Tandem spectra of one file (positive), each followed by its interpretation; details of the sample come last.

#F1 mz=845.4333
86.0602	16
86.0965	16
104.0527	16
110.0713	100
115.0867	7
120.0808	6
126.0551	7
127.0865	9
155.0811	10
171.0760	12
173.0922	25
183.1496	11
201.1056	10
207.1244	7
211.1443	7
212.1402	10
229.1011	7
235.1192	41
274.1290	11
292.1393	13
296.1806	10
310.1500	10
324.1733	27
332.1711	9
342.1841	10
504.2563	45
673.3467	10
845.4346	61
Small ions: 171.0760 C7H11N2O3+, 126.0551 C6H8NO2+, 120.0808 C8H10N+, 115.0867 C5H11N2O+, 86.0965 C5H12N+, 86.0602 C4H8NO+. Elutes at 2.0 min.

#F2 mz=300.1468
81.0689	3
84.0798	2
102.0913	13	C5H12NO+
123.1168	8	C9H15+
159.0652	3
183.0320	3
184.0160	13	C8H7ClNO2+ (*C(=O)c1cc(Cl)c(N)cc1OC)
193.1384	16
202.1073	7
216.1232	7
227.0582	100	C10H12ClN2O2+ (*CCNC(=O)c1cc(Cl)c(N)cc1OC)
300.1472	23	precursor
Likely Metoclopramide, CCN(CC)CCNC(=O)c1cc(Cl)c(N)cc1OC (C14H22ClN3O2, [M+H]+). Class: Benzene and substituted derivatives. Elutes at 2.1 min.
Ranked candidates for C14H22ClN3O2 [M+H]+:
Metoclopramide, CCN(CC)CCNC(=O)c1cc(Cl)c(N)cc1OC: 0.72
none of these: 0.28

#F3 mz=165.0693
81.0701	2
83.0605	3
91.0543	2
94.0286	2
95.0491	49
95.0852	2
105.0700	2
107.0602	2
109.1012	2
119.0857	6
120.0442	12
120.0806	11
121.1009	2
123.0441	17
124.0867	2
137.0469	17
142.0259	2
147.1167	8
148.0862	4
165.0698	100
No confident match or formula. Elutes at 3.7 min.

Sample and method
Species: Homo sapiens
MS platform: Q Exactive
Method: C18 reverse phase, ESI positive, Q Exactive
Extract: methanol-water (1:1)
Material: tooth powder
Clinical group: no disease reported
Dataset: phase2 1000 teeth
Accession: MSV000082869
